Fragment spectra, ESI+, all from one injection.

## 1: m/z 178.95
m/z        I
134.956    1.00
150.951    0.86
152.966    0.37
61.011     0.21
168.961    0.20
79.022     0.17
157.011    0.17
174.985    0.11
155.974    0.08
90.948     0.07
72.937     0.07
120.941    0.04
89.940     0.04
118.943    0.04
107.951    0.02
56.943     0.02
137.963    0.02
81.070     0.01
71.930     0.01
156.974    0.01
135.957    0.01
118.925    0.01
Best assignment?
Reads as inorganic or metal-containing ion. RT 100 s.

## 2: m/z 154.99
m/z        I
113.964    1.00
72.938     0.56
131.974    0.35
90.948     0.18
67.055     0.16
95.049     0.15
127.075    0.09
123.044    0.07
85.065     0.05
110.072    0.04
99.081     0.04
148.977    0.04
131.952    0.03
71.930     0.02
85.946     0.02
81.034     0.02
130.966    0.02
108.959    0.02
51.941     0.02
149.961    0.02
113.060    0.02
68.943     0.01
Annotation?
Reads as inorganic or metal-containing ion. RT 101 s.

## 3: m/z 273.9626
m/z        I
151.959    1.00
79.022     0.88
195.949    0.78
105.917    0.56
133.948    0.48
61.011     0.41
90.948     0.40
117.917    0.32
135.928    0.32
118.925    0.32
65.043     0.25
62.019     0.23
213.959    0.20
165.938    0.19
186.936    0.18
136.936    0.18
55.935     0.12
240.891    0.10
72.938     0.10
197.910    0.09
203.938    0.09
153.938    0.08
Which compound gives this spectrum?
Reads as inorganic or metal-containing ion. RT 106 s.

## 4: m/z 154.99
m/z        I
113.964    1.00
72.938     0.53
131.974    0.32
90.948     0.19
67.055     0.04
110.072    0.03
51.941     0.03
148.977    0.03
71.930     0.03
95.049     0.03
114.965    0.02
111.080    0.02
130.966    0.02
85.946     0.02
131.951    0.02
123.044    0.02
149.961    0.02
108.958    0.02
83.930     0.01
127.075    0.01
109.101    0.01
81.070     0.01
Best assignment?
Reads as inorganic or metal-containing ion. RT 110 s.

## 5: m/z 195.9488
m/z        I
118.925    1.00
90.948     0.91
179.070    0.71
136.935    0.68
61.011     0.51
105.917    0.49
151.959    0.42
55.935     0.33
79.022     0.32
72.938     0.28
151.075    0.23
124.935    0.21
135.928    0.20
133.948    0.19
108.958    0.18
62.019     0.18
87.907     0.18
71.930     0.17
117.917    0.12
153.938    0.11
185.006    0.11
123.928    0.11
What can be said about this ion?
Reads as inorganic or metal-containing ion. RT 105 s.

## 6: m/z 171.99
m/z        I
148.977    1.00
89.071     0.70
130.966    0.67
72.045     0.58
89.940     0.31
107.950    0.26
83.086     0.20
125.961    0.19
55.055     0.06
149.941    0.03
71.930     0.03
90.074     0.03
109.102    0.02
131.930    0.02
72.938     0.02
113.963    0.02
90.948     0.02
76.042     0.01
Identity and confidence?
Reads as inorganic or metal-containing ion. RT 101 s.

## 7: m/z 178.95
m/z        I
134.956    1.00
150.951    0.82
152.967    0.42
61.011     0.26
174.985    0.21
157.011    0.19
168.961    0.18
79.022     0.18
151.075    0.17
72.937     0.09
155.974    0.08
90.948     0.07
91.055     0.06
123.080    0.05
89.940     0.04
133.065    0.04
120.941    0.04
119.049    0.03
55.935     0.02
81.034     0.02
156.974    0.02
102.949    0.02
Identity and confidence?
Reads as inorganic or metal-containing ion. RT 107 s.

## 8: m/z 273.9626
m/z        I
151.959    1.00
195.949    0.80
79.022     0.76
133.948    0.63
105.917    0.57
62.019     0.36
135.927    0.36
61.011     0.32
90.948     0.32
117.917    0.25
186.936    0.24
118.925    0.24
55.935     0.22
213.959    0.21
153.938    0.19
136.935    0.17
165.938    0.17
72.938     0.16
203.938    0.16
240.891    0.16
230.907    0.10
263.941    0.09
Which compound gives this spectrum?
Reads as inorganic or metal-containing ion. RT 102 s.

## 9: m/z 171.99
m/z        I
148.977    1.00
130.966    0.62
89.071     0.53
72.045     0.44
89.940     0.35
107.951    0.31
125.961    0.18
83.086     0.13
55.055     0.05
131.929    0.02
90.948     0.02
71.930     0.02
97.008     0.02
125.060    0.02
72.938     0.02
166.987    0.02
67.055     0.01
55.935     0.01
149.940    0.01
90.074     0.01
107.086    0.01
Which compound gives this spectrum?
Reads as inorganic or metal-containing ion. RT 107 s.

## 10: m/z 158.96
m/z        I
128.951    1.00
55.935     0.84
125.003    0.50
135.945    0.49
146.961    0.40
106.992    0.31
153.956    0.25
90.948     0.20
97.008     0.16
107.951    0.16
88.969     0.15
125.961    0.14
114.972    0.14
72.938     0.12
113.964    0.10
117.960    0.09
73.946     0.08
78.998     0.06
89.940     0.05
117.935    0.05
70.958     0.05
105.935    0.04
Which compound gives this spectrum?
Reads as inorganic or metal-containing ion. RT 107 s.

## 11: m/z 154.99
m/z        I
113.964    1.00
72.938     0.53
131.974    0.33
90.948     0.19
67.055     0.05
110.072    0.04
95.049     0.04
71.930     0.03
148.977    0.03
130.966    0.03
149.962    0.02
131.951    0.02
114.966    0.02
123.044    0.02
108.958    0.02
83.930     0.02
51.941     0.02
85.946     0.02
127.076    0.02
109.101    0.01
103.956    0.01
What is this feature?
Reads as inorganic or metal-containing ion. RT 106 s.

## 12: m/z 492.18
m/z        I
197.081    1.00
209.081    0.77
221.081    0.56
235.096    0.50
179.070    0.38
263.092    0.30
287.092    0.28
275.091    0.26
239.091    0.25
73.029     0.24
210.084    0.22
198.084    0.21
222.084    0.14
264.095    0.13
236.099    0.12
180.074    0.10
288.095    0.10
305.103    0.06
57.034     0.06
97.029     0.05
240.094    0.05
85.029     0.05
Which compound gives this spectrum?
Likely formula C21H30O13 ([M+H]+, ion C21H31O13+). Likely class: Organooxygen compounds. What was isolated is the M+1 isotope of that ion. RT 108 s.

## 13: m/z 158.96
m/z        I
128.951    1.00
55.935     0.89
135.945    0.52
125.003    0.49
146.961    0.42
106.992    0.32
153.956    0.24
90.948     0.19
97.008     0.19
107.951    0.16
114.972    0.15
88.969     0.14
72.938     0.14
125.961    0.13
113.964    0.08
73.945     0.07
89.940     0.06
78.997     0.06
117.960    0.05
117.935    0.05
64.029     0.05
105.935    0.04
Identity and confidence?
Reads as inorganic or metal-containing ion. RT 103 s.

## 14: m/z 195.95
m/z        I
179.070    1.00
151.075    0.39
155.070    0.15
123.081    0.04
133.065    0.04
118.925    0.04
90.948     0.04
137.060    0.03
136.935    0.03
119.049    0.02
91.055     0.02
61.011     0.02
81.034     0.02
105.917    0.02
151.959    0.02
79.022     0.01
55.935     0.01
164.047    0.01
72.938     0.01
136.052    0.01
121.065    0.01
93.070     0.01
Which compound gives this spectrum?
Reads as iron adduct ion (FeC4H4N4S+). A better scan would help confirm this. RT 109 s.

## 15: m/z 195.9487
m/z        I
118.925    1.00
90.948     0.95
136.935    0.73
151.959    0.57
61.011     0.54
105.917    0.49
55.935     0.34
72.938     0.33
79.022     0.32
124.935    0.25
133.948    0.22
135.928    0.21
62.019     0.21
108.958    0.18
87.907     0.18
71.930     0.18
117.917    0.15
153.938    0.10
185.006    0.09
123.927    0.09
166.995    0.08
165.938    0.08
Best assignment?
Reads as inorganic or metal-containing ion. RT 102 s.

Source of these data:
Organism: Euphorbiaceae
MS platform: Q-Exactive Plus
Preparation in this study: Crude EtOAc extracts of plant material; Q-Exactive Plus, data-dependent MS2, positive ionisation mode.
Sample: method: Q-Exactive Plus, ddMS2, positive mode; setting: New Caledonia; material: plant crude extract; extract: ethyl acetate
Study: New Caledonian Euphorbiaceae part1
